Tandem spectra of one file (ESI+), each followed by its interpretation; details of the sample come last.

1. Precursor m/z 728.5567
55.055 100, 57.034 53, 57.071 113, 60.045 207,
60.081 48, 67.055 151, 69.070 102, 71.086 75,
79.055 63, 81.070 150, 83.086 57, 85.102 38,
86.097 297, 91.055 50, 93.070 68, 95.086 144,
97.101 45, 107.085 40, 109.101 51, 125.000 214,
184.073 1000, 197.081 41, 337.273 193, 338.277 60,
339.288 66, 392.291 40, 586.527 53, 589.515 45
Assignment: Best ion formula, uncertain: C41H79NO7P+. Estimated probability 0.84. Retention 4.3 min.
Annotated peaks: 55.055 C4H7+; 57.034 C3H5O+; 57.071 C4H9+; 60.045 C2H6NO+; 60.081 C3H10N+; 67.055 C5H7+; 69.070 C5H9+; 71.086 C5H11+; 79.055 C6H7+; 81.070 C6H9+; 83.086 C6H11+; 86.097 C5H12N+; 91.055 C7H7+; 93.070 C7H9+; 95.086 C7H11+; 97.101 C7H13+; 109.101 C8H13+; 125.000 C2H6O4P+; 184.073 C5H15NO4P+; 197.081 C10H13O4+; 337.273 C21H37O3+; 392.291 C20H43NO4P+

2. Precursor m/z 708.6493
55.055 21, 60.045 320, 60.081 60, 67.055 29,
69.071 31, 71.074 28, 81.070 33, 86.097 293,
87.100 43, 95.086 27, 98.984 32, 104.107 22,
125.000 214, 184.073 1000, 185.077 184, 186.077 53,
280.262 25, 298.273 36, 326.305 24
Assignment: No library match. No formula scored well. Fragments with one fitting formula: 86.097 C5H12N+, 60.081 C3H10N+, 60.045 C2H6NO+. Retention 4.3 min.

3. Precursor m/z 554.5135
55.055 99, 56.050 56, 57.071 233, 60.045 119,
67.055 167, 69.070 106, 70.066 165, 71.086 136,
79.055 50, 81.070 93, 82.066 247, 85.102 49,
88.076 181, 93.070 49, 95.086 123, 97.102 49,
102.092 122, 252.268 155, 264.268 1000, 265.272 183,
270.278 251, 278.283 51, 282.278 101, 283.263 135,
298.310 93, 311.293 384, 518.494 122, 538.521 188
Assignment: Likely formula C34H67NO4 ([M+H]+, ion C34H68NO4+). Estimated probability 0.97. Retention 4.3 min.
Annotated peaks: 55.055 C4H7+; 56.050 C3H6N+; 57.071 C4H9+; 60.045 C2H6NO+; 67.055 C5H7+; 69.070 C5H9+; 70.066 C4H8N+; 71.086 C5H11+; 79.055 C6H7+; 81.070 C6H9+; 82.066 C5H8N+; 85.102 C6H13+; 88.076 C4H10NO+; 93.070 C7H9+; 95.086 C7H11+; 97.102 C7H13+; 102.092 C5H12NO+; 252.268 C17H34N+; 264.268 C18H34N+; 270.278 C17H36NO+; 282.278 C18H36NO+; 283.263 C18H35O2+; 298.310 C19H40NO+; 518.494 C34H64NO2+

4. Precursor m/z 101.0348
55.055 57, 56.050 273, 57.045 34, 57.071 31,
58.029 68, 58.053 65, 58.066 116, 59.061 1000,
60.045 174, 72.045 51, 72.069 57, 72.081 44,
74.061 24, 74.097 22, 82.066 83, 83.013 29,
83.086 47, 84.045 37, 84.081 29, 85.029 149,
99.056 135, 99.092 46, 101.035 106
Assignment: Likely formula C3H4N2O2 ([M+H]+, ion C3H5N2O2+). Much of the strong signal is not assigned to this ion. Retention 4.5 min.

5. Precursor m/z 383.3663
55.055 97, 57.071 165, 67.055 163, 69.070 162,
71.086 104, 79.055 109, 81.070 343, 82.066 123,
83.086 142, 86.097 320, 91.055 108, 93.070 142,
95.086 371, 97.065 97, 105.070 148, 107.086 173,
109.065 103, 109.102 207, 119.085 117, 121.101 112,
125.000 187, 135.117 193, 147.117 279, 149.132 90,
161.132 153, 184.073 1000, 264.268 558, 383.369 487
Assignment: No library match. No formula scored well. Fragments with one fitting formula: 161.132 C12H17+, 149.132 C11H17+, 147.117 C11H15+, 135.117 C10H15+, 121.101 C9H13+, 119.085 C9H11+, 109.102 C8H13+, 107.086 C8H11+, 105.070 C8H9+, 97.065 C6H9O+, 95.086 C7H11+, 93.070 C7H9+, 91.055 C7H7+, 86.097 C5H12N+, 83.086 C6H11+, 82.066 C5H8N+, 81.070 C6H9+, 79.055 C6H7+, 71.086 C5H11+, 69.070 C5H9+, 67.055 C5H7+, 57.071 C4H9+, 55.055 C4H7+. Retention 4.1 min.

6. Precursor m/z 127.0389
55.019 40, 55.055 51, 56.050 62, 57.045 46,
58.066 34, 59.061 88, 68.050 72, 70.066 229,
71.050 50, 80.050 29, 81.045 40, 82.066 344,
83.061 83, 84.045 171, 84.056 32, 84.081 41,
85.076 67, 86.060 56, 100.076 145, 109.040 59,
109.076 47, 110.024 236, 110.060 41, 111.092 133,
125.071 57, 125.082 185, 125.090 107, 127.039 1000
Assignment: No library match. No formula scored well. Fragments with one fitting formula: 81.045 C4H5N2+, 71.050 C4H7O+, 57.045 C2H5N2+, 55.055 C4H7+, 55.019 C3H3O+. Retention 4.1 min.

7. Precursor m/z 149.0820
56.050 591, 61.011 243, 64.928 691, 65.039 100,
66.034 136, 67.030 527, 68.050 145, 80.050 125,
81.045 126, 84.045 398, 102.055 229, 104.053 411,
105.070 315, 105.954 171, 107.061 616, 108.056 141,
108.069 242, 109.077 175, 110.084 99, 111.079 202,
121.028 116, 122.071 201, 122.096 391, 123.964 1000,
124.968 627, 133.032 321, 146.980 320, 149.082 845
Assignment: Best ion formula, uncertain: C7H9N4+. Retention 4.1 min.

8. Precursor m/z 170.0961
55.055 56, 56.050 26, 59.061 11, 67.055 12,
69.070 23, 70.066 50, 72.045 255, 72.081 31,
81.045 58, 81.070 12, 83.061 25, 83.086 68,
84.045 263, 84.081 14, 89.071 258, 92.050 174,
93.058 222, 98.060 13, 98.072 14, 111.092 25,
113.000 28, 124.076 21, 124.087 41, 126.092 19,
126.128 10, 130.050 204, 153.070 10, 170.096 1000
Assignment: Composition C12H12N+; not identified further. Retention 4.1 min.

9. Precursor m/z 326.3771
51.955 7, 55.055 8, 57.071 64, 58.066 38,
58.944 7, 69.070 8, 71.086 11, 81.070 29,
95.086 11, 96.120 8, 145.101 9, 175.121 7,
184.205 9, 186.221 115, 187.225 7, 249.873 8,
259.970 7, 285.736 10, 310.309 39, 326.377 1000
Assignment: [M]+ of C22H48N; probably Didecyl-dimethylammonium, CCCCCCCCCC[N+](C)(C)CCCCCCCCCC or a near isomer. Likely class: Organonitrogen compounds. Estimated probability 0.85. Retention 4.4 min.
Annotated peaks: 55.055 C4H7+; 57.071 C4H9+; 58.066 C3H8N+; 69.070 C5H9+; 71.086 C5H11+; 186.221 C12H28N+; 326.377 precursor
Candidates for C22H48N [M]+, with the chance of each: 85% Didecyl-dimethylammonium, CCCCCCCCCC[N+](C)(C)CCCCCCCCCC; 15% none of these

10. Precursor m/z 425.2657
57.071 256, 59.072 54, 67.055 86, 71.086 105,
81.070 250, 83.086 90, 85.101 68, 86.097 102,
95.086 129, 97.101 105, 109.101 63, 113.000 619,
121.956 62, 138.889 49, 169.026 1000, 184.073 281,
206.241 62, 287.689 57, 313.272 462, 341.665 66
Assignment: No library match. No formula scored well. Fragments with one fitting formula: 109.101 C8H13+, 97.101 C7H13+, 95.086 C7H11+, 86.097 C5H12N+, 85.101 C6H13+, 83.086 C6H11+, 81.070 C6H9+, 71.086 C5H11+, 67.055 C5H7+, 57.071 C4H9+. Retention 4.1 min.

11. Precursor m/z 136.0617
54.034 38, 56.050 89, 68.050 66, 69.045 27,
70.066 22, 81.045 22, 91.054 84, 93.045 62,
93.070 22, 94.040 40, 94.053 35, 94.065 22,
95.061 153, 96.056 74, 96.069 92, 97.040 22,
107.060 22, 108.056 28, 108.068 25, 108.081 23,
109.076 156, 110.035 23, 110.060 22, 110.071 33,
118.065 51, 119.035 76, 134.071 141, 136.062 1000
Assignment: Composition C5H6N5+; not identified further. Retention 4.2 min.

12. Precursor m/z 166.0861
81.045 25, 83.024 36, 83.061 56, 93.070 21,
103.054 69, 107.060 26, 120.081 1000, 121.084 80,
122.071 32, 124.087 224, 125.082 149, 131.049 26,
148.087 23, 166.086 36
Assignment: Likely Phenylalanine, NC(Cc1ccccc1)C(=O)O (C9H11NO2, [M+H]+). Likely class: Carboxylic acids and derivatives. Estimated probability 0.89. Retention 4.2 min.
Annotated peaks: 103.054 C8H7+; 120.081 C8H10N+ phenylalanine immonium; 166.086 precursor
Candidates for C9H11NO2 [M+H]+, with the chance of each: 89% Phenylalanine, NC(Cc1ccccc1)C(=O)O; 11% none of these

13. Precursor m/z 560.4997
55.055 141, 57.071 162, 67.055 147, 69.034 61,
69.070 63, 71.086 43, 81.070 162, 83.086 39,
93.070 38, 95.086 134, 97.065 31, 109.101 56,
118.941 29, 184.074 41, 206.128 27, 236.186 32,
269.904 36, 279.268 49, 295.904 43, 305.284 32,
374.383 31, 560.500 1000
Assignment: Likely the lipid Cer 34:1;O2 (C34H67NO3, [M+Na]+). Another ion of the same compound would help confirm this. Estimated probability 0.71. Retention 4.3 min.
Annotated peaks: 55.055 C4H7+; 57.071 C4H9+; 67.055 C5H7+; 69.034 C4H5O+; 69.070 C5H9+; 71.086 C5H11+; 81.070 C6H9+; 83.086 C6H11+; 93.070 C7H9+; 95.086 C7H11+; 97.065 C6H9O+; 109.101 C8H13+; 305.284 C21H37O+; 560.500 precursor

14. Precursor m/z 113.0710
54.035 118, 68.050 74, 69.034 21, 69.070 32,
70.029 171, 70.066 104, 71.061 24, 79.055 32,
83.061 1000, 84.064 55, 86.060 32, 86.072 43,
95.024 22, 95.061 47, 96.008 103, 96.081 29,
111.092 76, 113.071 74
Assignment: Likely formula C5H8N2O ([M+H]+, ion C5H9N2O+). Estimated probability 0.88. Retention 4.2 min.
Annotated peaks: 54.035 C3H4N+; 68.050 C4H6N+; 70.029 C3H4NO+; 70.066 C4H8N+; 83.061 C4H7N2+; 95.061 C5H7N2+; 113.071 precursor

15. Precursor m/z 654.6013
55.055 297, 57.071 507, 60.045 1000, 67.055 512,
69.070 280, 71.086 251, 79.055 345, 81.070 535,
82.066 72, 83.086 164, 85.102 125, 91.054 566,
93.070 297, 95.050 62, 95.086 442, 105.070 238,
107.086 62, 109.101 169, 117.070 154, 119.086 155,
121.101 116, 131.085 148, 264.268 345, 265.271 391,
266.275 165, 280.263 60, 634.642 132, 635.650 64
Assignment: Likely formula C40H79NO5 ([M+H]+, ion C40H80NO5+). Estimated probability 0.86. Retention 4.2 min.
Annotated peaks: 55.055 C4H7+; 57.071 C4H9+; 60.045 C2H6NO+; 67.055 C5H7+; 69.070 C5H9+; 71.086 C5H11+; 79.055 C6H7+; 81.070 C6H9+; 82.066 C5H8N+; 83.086 C6H11+; 85.102 C6H13+; 91.054 C7H7+; 93.070 C7H9+; 95.050 C6H7O+; 95.086 C7H11+; 105.070 C8H9+; 107.086 C8H11+; 109.101 C8H13+; 117.070 C9H9+; 119.086 C9H11+; 121.101 C9H13+; 131.085 C10H11+; 264.268 C18H34N+; 280.263 C18H34NO+

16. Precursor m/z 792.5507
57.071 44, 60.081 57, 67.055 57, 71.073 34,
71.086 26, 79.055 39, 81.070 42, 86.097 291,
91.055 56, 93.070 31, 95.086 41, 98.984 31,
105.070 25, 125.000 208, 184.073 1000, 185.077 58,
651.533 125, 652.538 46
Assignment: Best ion formula, uncertain: C45H79NO8P+. Likely class: Glycerophospholipids. Estimated probability 0.85. Retention 4.1 min.
Annotated peaks: 57.071 C4H9+; 60.081 C3H10N+; 67.055 C5H7+; 81.070 C6H9+; 86.097 C5H12N+; 91.055 C7H7+; 95.086 C7H11+; 125.000 C2H6O4P+; 184.073 C5H15NO4P+

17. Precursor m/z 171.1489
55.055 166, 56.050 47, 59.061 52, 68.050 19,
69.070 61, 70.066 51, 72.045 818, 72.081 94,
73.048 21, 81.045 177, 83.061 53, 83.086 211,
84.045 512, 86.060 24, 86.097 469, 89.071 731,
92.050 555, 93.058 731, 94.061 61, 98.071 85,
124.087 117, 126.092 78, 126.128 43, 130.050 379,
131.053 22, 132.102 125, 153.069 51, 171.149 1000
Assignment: Likely formula C9H18N2O ([M+H]+, ion C9H19N2O+). Estimated probability 0.88. Retention 4.4 min.
Annotated peaks: 55.055 C4H7+; 56.050 C3H6N+; 59.061 C2H7N2+; 69.070 C5H9+; 70.066 C4H8N+; 72.045 C3H6NO+; 72.081 C4H10N+; 81.045 C4H5N2+; 83.061 C4H7N2+; 83.086 C6H11+; 84.045 C4H6NO+; 86.097 C5H12N+; 89.071 C3H9N2O+; 92.050 C6H6N+; 93.058 C6H7N+•; 126.092 C7H12NO+; 126.128 C8H16N+; 171.149 precursor
Candidates for C9H18N2O [M+H]+, with the chance of each: 35% 3-Cyclohexyl-1,1-dimethylurea, CN(C)C(=O)NC1CCCCC1; 65% none of these

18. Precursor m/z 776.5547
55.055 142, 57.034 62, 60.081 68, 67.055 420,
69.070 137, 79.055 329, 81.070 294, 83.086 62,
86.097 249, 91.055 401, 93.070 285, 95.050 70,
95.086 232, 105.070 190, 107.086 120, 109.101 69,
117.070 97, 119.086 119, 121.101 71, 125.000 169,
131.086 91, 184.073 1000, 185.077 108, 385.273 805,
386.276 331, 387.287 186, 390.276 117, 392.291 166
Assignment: Best ion formula, uncertain: C45H79NO7P+. Likely class: Glycerophospholipids. Estimated probability 0.85. Retention 4.3 min.
Annotated peaks: 55.055 C4H7+; 57.034 C3H5O+; 60.081 C3H10N+; 67.055 C5H7+; 69.070 C5H9+; 79.055 C6H7+; 81.070 C6H9+; 83.086 C6H11+; 86.097 C5H12N+; 91.055 C7H7+; 93.070 C7H9+; 95.050 C6H7O+; 95.086 C7H11+; 105.070 C8H9+; 107.086 C8H11+; 109.101 C8H13+; 117.070 C9H9+; 119.086 C9H11+; 121.101 C9H13+; 125.000 C2H6O4P+; 131.086 C10H11+; 184.073 C5H15NO4P+; 390.276 C20H41NO4P+; 392.291 C24H40O4+•

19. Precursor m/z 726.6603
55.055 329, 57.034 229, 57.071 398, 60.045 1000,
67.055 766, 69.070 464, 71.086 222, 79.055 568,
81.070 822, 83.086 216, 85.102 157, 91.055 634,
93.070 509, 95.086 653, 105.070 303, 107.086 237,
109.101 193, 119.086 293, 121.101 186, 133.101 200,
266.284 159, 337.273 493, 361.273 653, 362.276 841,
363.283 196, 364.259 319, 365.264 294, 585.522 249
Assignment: Best ion formula, uncertain: C44H88NO6+. Another ion of the same compound would help confirm this. Estimated probability 0.60. Retention 4.5 min.
Annotated peaks: 55.055 C4H7+; 57.034 C3H5O+; 57.071 C4H9+; 60.045 C2H6NO+; 67.055 C5H7+; 69.070 C5H9+; 71.086 C5H11+; 79.055 C6H7+; 81.070 C6H9+; 83.086 C6H11+; 85.102 C6H13+; 91.055 C7H7+; 93.070 C7H9+; 95.086 C7H11+; 105.070 C8H9+; 107.086 C8H11+; 109.101 C8H13+; 119.086 C9H11+; 121.101 C9H13+; 133.101 C10H13+; 266.284 C18H36N+; 337.273 C21H37O3+; 361.273 C23H37O3+

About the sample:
Sample origin: Mus musculus
Instrument: Q Exactive Plus
This injection: strain: C3H/HeJ; method: C8 column, positive mode, Q Exactive Plus; material: oesophagus; time: 17 days after infection; health: acute Chagas disease; treatment: infected, vehicle (water)
Study: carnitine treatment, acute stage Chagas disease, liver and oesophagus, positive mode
